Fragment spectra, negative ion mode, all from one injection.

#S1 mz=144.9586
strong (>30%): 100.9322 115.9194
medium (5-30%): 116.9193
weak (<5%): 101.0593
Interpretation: Likely inorganic or metal-containing ion. Confidence 0.80. The spectrum may be mixed. Retention time: 1214 s. CE 21.5.

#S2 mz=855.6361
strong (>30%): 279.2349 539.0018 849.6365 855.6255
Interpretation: Best ion formula, uncertain: C52H87O9-. Retention time: 1336 s. CE 21.5.

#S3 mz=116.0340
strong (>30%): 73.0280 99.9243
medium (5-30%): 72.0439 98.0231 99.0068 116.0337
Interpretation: Losses from the precursor: HNCO to 73.0280. The spectrum may be mixed. Retention time: 1455 s. CE 21.5.

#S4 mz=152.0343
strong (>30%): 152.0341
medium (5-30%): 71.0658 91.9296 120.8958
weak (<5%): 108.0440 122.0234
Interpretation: Losses from the precursor: CH2O to 122.0234, CO2 to 108.0440. Retention time: 1640 s. CE 21.5.

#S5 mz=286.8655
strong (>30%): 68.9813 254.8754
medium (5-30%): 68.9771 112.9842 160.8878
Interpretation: Likely inorganic or metal-containing ion. Confidence 0.80. Retention time: 1697 s. CE 21.5.

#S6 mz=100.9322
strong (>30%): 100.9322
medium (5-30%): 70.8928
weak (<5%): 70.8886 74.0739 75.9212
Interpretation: Likely inorganic or metal-containing ion. Confidence 0.65. Retention time: 1717 s. CE 21.5.

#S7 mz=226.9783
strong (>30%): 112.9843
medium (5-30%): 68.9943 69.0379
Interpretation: Likely inorganic or metal-containing ion. Confidence 0.65. Retention time: 1857 s. CE 21.5.

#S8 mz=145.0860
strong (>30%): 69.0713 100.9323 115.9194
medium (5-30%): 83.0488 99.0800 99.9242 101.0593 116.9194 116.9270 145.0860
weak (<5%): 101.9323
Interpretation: No annotation. The spectrum may be mixed. Retention time: 1859 s. CE 21.5.

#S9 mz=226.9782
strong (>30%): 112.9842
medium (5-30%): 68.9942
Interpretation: Likely inorganic or metal-containing ion. Confidence 0.65. Retention time: 1902 s. CE 21.5.

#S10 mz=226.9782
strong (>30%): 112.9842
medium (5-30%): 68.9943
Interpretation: Likely inorganic or metal-containing ion. Confidence 0.65. Retention time: 1993 s. CE 21.5.

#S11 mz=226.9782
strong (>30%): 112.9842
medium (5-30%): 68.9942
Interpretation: Likely inorganic or metal-containing ion. Confidence 0.65. Retention time: 2118 s. CE 21.5.

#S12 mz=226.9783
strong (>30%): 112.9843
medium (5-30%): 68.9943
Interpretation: Likely inorganic or metal-containing ion. Confidence 0.65. Retention time: 2163 s. CE 21.5.

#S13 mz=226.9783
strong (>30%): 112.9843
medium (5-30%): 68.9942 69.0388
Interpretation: Likely inorganic or metal-containing ion. Confidence 0.65. Retention time: 2243 s. CE 21.5.

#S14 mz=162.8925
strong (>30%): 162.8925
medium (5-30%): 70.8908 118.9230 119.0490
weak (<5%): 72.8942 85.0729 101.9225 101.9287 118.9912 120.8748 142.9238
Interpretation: Likely inorganic or metal-containing ion. Confidence 0.80. Retention time: 2400 s. CE 21.5.

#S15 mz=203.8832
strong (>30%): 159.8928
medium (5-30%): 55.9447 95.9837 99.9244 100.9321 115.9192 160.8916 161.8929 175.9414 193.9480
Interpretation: Likely inorganic or metal-containing ion. Confidence 0.80. Retention time: 2429 s. CE 21.5.

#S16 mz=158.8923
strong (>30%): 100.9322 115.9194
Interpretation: Likely inorganic or metal-containing ion. Confidence 0.80. The spectrum may be mixed. Retention time: 2432 s. CE 21.5.

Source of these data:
Species: Solanum lycopersicum
Mass spectrometer: Thermo Q Exactive Plus Orbitrap
Preparation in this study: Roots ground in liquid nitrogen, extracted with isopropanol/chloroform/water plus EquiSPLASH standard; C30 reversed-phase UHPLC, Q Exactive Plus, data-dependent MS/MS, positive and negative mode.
Treatment: hypoxia (48 h waterlogging)
Material: roots
Method: C30 reversed phase, negative mode
Extract: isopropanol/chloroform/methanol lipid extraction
Strain: Moneymaker
Data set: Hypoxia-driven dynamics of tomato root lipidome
